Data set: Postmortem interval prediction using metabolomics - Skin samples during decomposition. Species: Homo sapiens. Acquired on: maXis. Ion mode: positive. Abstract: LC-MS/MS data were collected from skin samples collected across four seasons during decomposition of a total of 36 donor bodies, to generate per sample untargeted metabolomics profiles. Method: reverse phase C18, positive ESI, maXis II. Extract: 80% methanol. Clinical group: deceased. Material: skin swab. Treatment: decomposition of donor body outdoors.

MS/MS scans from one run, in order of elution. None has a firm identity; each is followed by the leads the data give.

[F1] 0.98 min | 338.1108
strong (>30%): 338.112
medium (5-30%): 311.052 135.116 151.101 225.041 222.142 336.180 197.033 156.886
Ion formula probably C18H18NaO5+. What was isolated is the M+1 isotope of that ion.

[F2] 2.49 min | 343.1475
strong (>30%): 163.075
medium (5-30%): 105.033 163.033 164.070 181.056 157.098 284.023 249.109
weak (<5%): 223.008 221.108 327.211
Candidate ion formulas, none certain: C19H23N2O2S+, score 0.20.

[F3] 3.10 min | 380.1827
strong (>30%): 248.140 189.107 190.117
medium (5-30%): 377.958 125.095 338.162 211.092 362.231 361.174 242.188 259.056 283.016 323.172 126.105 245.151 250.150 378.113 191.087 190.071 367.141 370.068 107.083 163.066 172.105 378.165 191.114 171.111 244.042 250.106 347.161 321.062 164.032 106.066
Ion formula probably C18H26N3O6+. This scan alone may not settle the call.

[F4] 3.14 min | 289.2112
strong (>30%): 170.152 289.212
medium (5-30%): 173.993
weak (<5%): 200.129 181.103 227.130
Candidate ion formulas, none certain: C14H29N2O4+, score 0.64. The first would be C14H28N2O4 as [M+H]+. Assuming C14H29N2O4+: fragments: 200.129 C10H18NO3+, 170.152 C10H20NO+.

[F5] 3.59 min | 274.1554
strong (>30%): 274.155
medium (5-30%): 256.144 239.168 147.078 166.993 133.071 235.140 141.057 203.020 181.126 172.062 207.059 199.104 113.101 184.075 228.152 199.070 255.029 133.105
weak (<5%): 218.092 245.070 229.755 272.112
Precursor loses H2O to 256.144, CH2O2 to 228.152, C4H8 to 218.092.

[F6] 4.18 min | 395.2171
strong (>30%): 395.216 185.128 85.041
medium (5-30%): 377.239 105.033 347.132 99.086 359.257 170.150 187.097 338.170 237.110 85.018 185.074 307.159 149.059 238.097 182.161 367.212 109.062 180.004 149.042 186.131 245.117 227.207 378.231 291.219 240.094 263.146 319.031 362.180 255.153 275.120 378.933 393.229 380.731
By mass alone: 85.041 C3H5N2O+. Candidate ion formulas, none certain: C20H31N2O6+, score 0.13.

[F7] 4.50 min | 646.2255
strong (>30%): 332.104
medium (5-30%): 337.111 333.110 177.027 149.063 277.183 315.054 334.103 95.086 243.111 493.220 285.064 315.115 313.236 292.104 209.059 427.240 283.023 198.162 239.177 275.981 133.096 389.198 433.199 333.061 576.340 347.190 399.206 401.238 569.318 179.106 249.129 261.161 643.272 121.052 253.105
By mass alone: 133.096 C5H13N2O2+. Candidate ion formulas, none certain: C35H36NO11+, score 0.18.

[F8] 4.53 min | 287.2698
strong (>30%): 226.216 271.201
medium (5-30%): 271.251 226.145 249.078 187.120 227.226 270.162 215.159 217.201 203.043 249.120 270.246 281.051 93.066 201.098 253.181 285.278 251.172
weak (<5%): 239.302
The ion is C16H35N2O2+. This scan alone may not settle the call.

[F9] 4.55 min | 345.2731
strong (>30%): 226.216 [C14H28NO+] 345.272 [C18H37N2O4+ precursor] 163.073 [C5H11N2O4+]
medium (5-30%): 227.222 164.077 105.036
Likely CCCCCCCCCCCC(=O)NCCN(CCO)CC(=O)O or a close isomer (C18H36N2O4, [M+H]+). (p = 0.74).
Chance of each structure for C18H36N2O4 [M+H]+: CCCCCCCCCCCC(=O)NCCN(CCO)CC(=O)O 74%; none of these 26%

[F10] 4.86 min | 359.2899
strong (>30%): 226.215 [C14H28NO+] 163.074 [C10H11O2+] 359.289 [C19H39N2O4+ precursor]
medium (5-30%): 227.218 105.035 [C7H5O+] 227.185
weak (<5%): 164.077
Ion formula probably C19H39N2O4+. (p = 0.58).
Chance of each structure for C19H38N2O4 [M+H]+: CCCCCCCCCCCC(=O)NCCN(CCO)CCC(=O)O 38%; none of these 62%

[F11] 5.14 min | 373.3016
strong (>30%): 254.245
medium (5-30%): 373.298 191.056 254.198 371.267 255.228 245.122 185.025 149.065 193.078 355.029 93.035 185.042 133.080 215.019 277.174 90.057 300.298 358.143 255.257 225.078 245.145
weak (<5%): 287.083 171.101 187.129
The ion is C20H41N2O4+. This scan alone may not settle the call.

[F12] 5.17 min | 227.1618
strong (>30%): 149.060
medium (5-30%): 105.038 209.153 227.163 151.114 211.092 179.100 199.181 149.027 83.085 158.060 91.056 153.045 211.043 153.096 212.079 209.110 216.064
Precursor loses H2O to 209.153. By mass alone: 83.085 C6H11+.

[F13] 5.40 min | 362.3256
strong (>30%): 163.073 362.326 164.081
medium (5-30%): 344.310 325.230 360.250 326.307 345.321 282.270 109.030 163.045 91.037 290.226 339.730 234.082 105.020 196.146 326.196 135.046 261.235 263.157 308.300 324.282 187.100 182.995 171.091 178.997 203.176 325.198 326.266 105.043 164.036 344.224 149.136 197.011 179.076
Ion formula probably C20H44NO4+. This ion alone may not settle the call. Some main peaks are unassigned, so the spectrum may be mixed.

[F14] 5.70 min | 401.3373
strong (>30%): 282.276 [C18H36NO+] 401.338 [C22H45N2O4+ precursor]
medium (5-30%): 283.281 149.065 284.283 399.068 191.061 399.312 300.161 248.042 269.037 350.244 399.280 164.996
weak (<5%): 119.051 [C8H7O+] 169.067 85.040 [C3H5N2O+] 301.108 150.022 175.076 [C11H11O2+] 111.084 270.245 [C16H32NO2+] 282.196
Ion formula probably C22H45N2O4+. (p = 0.58).
Chance of each structure for C22H44N2O4 [M+H]+: CCCCCCCCCCCCCCCC(=O)NCCN(CCO)CC(=O)O 38%; none of these 62%

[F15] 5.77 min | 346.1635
strong (>30%): 163.074 [C10H11O2+]
medium (5-30%): 149.061 [C9H9O2+] 283.275 255.233 105.039 344.304 164.079 119.047 150.059 257.227
weak (<5%): 165.083 330.213 202.121 149.139
Ion formula probably C19H24NO5+. (p = 0.58)

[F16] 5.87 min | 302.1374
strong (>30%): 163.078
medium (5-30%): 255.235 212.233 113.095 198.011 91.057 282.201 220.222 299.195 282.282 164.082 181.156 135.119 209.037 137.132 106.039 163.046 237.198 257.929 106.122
Ion formula probably C17H20NO4+. This ion alone may not settle the call. Some main peaks are unassigned, so the spectrum may be mixed.
